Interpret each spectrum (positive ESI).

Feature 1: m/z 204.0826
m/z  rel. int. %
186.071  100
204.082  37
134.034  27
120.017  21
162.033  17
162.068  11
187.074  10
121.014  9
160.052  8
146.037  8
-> Precursor loses H2O to 186.071. Retention time: 167 s.

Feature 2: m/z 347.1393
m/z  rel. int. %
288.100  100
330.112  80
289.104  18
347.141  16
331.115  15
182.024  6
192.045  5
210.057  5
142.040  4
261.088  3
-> Precursor loses NH3 to 330.112. Formula candidates: C13H23N4O5S+ 0.35. Retention time: 174 s.

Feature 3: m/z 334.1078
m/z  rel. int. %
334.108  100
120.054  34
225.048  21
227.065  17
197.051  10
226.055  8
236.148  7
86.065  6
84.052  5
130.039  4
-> Ion formula probably C20H16NO4+. Possibly formed in the source. Retention time: 176 s.

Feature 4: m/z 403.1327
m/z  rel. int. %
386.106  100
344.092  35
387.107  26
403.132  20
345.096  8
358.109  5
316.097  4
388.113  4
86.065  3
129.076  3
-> Precursor loses NH3 to 386.106. Formula candidates: C17H21F2N2O7+ 0.10. Retention time: 177 s.

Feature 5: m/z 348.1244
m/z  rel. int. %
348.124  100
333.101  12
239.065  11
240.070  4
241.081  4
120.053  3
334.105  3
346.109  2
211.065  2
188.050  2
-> Ion formula probably C21H18NO4+. Retention time: 177 s.

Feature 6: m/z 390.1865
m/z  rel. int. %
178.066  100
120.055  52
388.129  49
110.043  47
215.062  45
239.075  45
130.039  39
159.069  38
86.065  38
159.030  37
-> Fragments with one fitting formula: 120.055 C6H6N3+. Retention time: 178 s.

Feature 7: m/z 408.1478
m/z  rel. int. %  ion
408.148  100  precursor
380.152  21  C20H19FN5O2+ (loss of CO)
362.141  20  C20H17FN5O+ (loss of CH2O2)
322.107  6  C20H12N5+ (loss of CH7FO3)
381.156  5
294.111  5
295.095  5  C16H13N3O3+•
390.137  5  C21H17FN5O2+ (loss of H2O)
363.144  5
323.114  4  C17H15N4O3+ (loss of C4H4FN)
-> Ion formula probably C21H19FN5O3+. Retention time: 179 s.

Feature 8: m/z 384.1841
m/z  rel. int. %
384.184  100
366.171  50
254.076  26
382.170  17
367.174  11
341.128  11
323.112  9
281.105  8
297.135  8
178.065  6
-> Precursor loses H2O to 366.171. Formula candidates: C19H30NO5S+ 0.19. Retention time: 192 s.

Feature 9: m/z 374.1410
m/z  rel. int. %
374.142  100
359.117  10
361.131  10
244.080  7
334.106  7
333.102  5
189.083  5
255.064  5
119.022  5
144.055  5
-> Fragments with one fitting formula: 144.055 C8H6N3+. Retention time: 194 s.

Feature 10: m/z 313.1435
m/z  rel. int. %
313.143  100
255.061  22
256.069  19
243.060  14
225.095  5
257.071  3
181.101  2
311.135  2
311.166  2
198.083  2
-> Precursor loses C5H8O4 to 181.101. Retention time: 196 s.

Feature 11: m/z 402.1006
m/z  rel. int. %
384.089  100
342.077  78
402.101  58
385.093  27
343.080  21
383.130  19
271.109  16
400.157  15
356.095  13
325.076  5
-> Precursor loses H2O to 384.089, CH2O2 to 356.095, C2H4O2 to 342.077. Retention time: 202 s.

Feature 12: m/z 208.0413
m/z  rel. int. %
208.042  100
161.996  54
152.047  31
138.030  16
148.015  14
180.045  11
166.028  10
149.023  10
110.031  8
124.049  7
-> Ion formula probably C10H7FNO3+. Retention time: 205 s.

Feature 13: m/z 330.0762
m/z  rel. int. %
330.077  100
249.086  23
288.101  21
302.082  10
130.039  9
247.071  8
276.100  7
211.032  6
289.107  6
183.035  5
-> Precursor loses CO to 302.082. Fragments with one fitting formula: 130.039 C7H4N3+. Retention time: 210 s.

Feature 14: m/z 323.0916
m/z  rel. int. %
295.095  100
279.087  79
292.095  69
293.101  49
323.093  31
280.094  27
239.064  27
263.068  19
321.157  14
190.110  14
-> Precursor loses CO to 295.095. Retention time: 211 s.

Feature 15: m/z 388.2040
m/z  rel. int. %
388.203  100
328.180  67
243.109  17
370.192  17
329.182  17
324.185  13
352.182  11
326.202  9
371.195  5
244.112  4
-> Precursor loses H2O to 370.192, 2 H2O to 352.182. Retention time: 211 s.

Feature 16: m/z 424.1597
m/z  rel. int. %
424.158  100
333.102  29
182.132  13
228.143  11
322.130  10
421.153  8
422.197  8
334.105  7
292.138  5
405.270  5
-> No confident match or formula. Retention time: 212 s.

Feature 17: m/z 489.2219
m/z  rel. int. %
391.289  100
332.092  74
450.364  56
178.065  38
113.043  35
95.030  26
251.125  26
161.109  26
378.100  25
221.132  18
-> Unknown. Retention time: 222 s.

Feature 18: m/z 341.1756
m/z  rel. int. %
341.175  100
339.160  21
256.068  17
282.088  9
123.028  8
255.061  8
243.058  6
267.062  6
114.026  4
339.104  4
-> Ion formula probably C21H25O4+. Retention time: 222 s.

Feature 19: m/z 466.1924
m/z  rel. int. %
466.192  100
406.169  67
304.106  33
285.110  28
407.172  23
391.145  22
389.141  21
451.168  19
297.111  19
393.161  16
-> Precursor loses C2H4O2 to 406.169. Retention time: 226 s.

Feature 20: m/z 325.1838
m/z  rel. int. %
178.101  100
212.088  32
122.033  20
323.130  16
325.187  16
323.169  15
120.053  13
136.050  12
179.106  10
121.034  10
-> Unknown. Retention time: 235 s.

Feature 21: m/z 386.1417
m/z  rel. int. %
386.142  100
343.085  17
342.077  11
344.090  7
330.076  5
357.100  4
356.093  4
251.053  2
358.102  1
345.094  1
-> Formula candidates: C24H20NO4+ 0.15. Retention time: 237 s.

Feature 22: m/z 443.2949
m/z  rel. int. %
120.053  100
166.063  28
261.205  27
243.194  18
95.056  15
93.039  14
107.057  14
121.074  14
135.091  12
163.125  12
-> Fragments with one fitting formula: 135.091 C8H11N2+. Retention time: 261 s.

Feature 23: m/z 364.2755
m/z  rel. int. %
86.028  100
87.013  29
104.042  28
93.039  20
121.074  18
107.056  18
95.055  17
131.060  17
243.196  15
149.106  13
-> Fragments with one fitting formula: 131.060 C8H7N2+. Retention time: 277 s.

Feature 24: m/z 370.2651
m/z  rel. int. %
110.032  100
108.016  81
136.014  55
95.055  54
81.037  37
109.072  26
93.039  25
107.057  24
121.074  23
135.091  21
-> Fragments with one fitting formula: 135.091 C8H11N2+. Retention time: 295 s.

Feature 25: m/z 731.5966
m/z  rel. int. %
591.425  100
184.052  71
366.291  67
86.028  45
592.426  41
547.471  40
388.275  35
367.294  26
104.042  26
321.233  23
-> No annotation. Retention time: 332 s.

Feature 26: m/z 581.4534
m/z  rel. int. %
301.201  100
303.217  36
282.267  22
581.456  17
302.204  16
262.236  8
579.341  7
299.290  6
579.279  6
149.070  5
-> Formula candidates: C33H61N2O6+ 0.17. Retention time: 469 s.

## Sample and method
Species: Chlorophyllum olivieri
MS platform: impact HD
This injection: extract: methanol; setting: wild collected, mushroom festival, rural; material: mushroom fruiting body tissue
Data set: Mount Pisgah Mushrooms 2019 Samples
